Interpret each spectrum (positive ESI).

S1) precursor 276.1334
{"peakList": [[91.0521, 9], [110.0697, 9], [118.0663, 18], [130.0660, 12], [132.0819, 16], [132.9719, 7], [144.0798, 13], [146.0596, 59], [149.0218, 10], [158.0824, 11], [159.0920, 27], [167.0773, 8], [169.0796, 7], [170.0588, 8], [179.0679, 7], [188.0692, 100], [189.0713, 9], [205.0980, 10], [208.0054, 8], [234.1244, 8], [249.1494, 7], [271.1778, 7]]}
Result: Main product ions: 188.0692 C11H10NO2+, 159.0920 C10H11N2+, 146.0596 C9H8NO+, 144.0798 C10H10N+. C14H18N3O3+; most likely C14H17N3O3 as [M+H]+. No structure assigned. Class: Carboxylic acids and derivatives. Elutes at 2.0 min.
Chance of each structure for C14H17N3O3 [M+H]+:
  30% Alanyl-tryptophan, CC(N)C(=O)NC(Cc1c[nH]c2ccccc12)C(=O)O
  7% CNCC(=O)NC(Cc1c[nH]c2ccccc12)C(=O)O
  3% 2-(3-aminopropanoylamino)-3-(1H-indol-3-yl)propanoic acid, NCCC(=O)NC(Cc1c[nH]c2ccccc12)C(=O)O (in silico)
  60% not listed

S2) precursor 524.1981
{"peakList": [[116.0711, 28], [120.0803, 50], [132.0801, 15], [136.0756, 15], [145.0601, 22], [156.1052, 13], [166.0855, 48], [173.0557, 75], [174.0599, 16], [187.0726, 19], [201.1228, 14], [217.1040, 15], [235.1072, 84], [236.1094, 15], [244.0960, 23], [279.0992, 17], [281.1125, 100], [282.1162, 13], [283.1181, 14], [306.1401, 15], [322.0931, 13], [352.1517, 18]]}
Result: By mass alone: 145.0601 C5H9N2O3+, 132.0801 C9H10N+, 120.0803 C8H10N+, 116.0711 C5H10NO2+. Formula: undetermined. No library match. Elutes at 2.2 min.

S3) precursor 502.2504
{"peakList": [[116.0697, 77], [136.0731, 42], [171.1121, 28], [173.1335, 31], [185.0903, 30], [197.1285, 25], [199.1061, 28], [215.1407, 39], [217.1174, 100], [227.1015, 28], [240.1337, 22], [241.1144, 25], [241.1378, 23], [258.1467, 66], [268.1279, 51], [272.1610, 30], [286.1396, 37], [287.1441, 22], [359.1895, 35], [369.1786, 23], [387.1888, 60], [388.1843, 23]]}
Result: By mass alone: 116.0697 C5H10NO2+. Formula: undetermined. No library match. Elutes at 2.6 min.

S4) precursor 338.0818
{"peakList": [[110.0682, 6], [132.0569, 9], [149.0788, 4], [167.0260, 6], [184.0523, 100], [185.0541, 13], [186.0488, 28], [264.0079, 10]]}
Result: Peaks explained: 264.0079 C9H11ClNO4S+, 184.0523 C9H11ClNO+, 167.0260 C9H8ClO+, 132.0569 C6H11ClN+. Tentative composition C13H21ClNO5S+. Elutes at 2.7 min.

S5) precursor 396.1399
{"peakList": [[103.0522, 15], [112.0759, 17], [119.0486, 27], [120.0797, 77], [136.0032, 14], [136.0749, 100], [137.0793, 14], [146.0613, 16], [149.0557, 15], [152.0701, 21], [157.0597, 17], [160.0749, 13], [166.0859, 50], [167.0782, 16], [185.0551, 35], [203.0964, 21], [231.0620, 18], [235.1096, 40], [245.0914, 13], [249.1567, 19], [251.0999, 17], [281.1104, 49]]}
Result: By mass alone: 157.0597 C6H9N2O3+, 120.0797 C8H10N+, 112.0759 C6H10NO+. Formula: undetermined. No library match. Elutes at 2.1 min.

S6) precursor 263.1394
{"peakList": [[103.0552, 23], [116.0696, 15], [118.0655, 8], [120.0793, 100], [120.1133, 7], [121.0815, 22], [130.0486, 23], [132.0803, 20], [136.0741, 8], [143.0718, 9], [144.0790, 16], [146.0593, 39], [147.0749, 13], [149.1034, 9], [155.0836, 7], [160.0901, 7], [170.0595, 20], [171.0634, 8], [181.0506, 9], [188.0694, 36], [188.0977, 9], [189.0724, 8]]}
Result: Fragment formulas: 188.0694 C11H10NO2+, 170.0595 C11H8NO+, 146.0593 C9H8NO+, 132.0803 C9H10N+, 130.0486 C5H8NO3+, 120.0793 C8H10N+. C14H19N2O3+; most likely C14H18N2O3 as [M+H]+. No structure assigned. Elutes at 2.0 min.

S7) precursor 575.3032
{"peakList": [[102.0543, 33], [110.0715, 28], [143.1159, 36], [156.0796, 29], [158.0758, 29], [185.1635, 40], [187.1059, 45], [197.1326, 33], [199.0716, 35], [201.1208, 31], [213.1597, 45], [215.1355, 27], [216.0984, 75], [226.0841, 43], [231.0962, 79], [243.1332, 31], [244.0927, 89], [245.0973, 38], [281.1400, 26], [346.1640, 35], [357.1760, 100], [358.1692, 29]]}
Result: By mass alone: 102.0543 C4H8NO2+. Formula: undetermined. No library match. Elutes at 2.6 min.

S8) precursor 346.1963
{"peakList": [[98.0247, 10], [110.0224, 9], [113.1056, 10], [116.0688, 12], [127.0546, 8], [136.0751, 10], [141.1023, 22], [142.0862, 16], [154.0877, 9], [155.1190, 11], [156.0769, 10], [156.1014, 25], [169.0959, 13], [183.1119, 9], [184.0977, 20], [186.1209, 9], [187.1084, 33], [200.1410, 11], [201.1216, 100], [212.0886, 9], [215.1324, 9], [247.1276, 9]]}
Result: Peaks explained: 201.1216 C9H17N2O3+, 187.1084 C8H15N2O3+, 156.1014 C8H14NO2+. Tentative composition C15H28N3O6+. Elutes at 2.5 min.
Chance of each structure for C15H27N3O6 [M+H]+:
  23% Leu-Asp-Val, CC(C)CC(N)C(=O)NC(CC(=O)O)C(=O)NC(C(=O)O)C(C)C
  7% Val-Asp-Ile, CCC(C)C(NC(=O)C(CC(=O)O)NC(=O)C(N)C(C)C)C(=O)O
  6% Asp-Ile-Val, CCC(C)C(NC(=O)C(N)CC(=O)O)C(=O)NC(C(=O)O)C(C)C
  5% Asp-Leu-Val, CC(C)CC(NC(=O)C(N)CC(=O)O)C(=O)NC(C(=O)O)C(C)C
  59% not listed

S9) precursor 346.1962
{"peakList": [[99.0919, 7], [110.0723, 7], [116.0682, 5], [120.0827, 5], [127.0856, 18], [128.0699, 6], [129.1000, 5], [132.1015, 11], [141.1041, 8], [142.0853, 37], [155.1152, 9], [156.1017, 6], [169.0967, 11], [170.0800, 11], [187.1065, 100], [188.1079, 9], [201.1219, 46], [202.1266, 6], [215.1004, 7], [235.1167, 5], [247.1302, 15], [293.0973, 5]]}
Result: Fragments: 201.1219 C9H17N2O3+, 187.1065 C8H15N2O3+, 142.0853 C7H12NO2+. C15H28N3O6+; most likely C15H27N3O6 as [M+H]+. No structure assigned. Elutes at 2.7 min.
Chance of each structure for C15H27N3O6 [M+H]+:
  22% Val-Asp-Ile, CCC(C)C(NC(=O)C(CC(=O)O)NC(=O)C(N)C(C)C)C(=O)O
  8% Asp-Val-Leu, CC(C)CC(NC(=O)C(NC(=O)C(N)CC(=O)O)C(C)C)C(=O)O
  7% Val-Asp-Leu, CC(C)CC(NC(=O)C(CC(=O)O)NC(=O)C(N)C(C)C)C(=O)O
  7% Leu-Asp-Val, CC(C)CC(N)C(=O)NC(CC(=O)O)C(=O)NC(C(=O)O)C(C)C
  56% not listed

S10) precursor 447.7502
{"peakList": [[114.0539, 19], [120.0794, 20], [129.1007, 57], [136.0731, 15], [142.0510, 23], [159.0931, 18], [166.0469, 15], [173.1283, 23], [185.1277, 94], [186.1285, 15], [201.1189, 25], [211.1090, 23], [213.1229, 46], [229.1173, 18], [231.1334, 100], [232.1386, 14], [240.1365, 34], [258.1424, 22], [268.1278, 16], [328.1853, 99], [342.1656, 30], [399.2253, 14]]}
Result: By mass alone: 114.0539 C5H8NO2+. Formula: undetermined. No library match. Elutes at 2.6 min.

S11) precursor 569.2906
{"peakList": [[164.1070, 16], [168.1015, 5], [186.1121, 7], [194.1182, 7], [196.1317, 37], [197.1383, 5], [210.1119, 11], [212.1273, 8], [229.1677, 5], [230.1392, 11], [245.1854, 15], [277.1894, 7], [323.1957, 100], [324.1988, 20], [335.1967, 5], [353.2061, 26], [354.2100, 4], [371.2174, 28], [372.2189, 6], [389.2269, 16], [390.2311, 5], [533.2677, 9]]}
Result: Losses from the precursor: C6H12O6 to 389.2269, C12H20O10 to 245.1854. By mass alone: 164.1070 C10H14NO+. Formula candidates: C28H45N2O8S+ 0.10. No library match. Elutes at 2.4 min.

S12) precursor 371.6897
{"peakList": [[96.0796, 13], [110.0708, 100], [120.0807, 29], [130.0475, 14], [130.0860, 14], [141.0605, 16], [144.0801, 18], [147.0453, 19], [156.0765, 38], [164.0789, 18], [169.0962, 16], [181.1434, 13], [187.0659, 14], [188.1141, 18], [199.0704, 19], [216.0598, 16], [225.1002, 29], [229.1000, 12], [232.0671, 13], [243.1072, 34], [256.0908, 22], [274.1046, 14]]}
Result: By mass alone: 144.0801 C10H10N+, 120.0807 C8H10N+. Formula: undetermined. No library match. Elutes at 2.5 min.

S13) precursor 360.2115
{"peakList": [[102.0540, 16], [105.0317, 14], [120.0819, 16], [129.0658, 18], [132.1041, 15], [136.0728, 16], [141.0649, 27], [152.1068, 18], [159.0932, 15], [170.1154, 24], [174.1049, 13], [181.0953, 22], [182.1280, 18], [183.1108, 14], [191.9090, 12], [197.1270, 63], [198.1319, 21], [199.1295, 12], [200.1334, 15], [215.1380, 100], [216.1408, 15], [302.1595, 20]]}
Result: Tentative composition C16H30N3O6+. A better scan would help confirm this. Elutes at 2.1 min.

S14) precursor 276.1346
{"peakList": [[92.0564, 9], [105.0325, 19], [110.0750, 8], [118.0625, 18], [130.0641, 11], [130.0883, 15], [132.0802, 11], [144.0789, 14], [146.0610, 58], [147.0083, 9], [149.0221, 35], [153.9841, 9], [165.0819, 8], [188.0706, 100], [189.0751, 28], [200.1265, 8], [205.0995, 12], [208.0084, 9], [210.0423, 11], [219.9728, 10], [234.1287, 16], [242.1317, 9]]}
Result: Fragments: 188.0706 C11H10NO2+, 149.0221 C8H5O3+, 132.0802 C9H10N+, 105.0325 C7H5O+. Tentative composition C14H18N3O3+. Elutes at 1.9 min.
Chance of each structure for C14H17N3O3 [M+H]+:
  30% Alanyl-tryptophan, CC(N)C(=O)NC(Cc1c[nH]c2ccccc12)C(=O)O
  70% not listed

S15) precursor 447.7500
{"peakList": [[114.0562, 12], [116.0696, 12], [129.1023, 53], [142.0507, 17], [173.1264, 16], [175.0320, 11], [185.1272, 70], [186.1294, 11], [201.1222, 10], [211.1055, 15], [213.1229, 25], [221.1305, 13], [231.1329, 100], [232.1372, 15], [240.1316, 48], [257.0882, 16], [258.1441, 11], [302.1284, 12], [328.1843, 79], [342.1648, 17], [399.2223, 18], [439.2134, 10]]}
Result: By mass alone: 129.1023 C6H13N2O+, 116.0696 C5H10NO2+. Formula: undetermined. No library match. Elutes at 2.5 min.

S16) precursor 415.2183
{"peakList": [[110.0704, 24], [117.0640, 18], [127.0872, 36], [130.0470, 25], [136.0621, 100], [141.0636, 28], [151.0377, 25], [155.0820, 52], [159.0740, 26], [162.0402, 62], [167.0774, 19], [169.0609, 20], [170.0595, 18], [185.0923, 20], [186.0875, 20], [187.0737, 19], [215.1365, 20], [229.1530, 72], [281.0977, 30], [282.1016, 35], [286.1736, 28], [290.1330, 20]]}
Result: Losses from the precursor: C5H7NO3 to 286.1736. By mass alone: 127.0872 C6H11N2O+, 110.0704 C5H8N3+. Formula: undetermined. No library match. Elutes at 2.7 min.

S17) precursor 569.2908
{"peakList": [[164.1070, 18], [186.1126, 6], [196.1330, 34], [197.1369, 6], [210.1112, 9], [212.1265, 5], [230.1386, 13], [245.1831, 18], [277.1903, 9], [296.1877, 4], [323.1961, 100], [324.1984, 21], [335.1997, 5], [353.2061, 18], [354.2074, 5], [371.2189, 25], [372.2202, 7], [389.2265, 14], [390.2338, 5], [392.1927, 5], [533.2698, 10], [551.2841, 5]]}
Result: Losses from the precursor: 2 H2O to 533.2698, C6H12O6 to 389.2265, C12H20O10 to 245.1831. By mass alone: 164.1070 C10H14NO+. Formula: undetermined. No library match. Elutes at 2.4 min.

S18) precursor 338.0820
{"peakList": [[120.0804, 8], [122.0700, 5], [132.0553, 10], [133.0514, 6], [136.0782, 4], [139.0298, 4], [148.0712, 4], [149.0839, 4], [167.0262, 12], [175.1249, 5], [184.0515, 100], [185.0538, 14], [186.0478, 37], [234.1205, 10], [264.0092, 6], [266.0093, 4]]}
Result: Assigned ions: 184.0515 C9H11ClNO+, 167.0262 C9H8ClO+. Tentative composition C13H21ClNO5S+. Elutes at 2.6 min.

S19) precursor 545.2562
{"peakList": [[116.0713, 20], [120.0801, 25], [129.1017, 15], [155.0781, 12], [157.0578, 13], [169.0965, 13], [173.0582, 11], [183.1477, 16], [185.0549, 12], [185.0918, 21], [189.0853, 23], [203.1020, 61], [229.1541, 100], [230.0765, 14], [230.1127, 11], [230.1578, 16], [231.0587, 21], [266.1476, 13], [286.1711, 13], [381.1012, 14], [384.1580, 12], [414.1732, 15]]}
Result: By mass alone: 120.0801 C8H10N+, 116.0713 C5H10NO2+. Formula: undetermined. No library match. Elutes at 2.3 min.

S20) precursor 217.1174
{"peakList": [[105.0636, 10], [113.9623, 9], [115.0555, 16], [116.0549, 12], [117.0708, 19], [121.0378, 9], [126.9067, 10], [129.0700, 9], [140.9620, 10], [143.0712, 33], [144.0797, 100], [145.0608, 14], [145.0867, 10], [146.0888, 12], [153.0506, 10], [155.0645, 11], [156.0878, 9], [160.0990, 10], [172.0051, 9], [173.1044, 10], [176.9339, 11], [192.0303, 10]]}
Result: Formula: undetermined. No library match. Elutes at 2.0 min.

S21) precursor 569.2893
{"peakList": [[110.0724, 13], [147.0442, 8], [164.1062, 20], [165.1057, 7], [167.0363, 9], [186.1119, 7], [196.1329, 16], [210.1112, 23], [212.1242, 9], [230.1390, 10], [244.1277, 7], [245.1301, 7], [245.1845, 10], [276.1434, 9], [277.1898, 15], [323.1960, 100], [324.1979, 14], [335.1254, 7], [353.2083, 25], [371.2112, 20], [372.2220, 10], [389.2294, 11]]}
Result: Formula: undetermined. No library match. Elutes at 2.3 min.

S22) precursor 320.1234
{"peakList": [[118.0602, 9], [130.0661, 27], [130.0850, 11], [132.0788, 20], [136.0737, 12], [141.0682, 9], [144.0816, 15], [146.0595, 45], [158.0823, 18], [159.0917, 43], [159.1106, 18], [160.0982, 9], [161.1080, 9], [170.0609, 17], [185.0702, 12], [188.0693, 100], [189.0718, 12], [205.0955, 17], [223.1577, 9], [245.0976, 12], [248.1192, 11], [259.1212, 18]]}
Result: Assigned ions: 188.0693 C11H10NO2+, 159.0917 C10H11N2+, 146.0595 C9H8NO+. C15H18N3O5+; most likely C15H17N3O5 as [M+H]+. No structure assigned. Elutes at 2.3 min.
Chance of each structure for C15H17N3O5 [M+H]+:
  20% NC(CC(=O)NC(Cc1c[nH]c2ccccc12)C(=O)O)C(=O)O
  8% aspartyltryptophan, NC(CC(=O)O)C(=O)NC(Cc1c[nH]c2ccccc12)C(=O)O
  72% not listed

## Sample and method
The study covers: Homo sapiens, Rattus norvegicus
Acquired on: maXis
Preparation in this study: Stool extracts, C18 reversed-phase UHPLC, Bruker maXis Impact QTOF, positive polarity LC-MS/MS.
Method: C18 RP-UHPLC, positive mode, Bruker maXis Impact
Material: stool
Data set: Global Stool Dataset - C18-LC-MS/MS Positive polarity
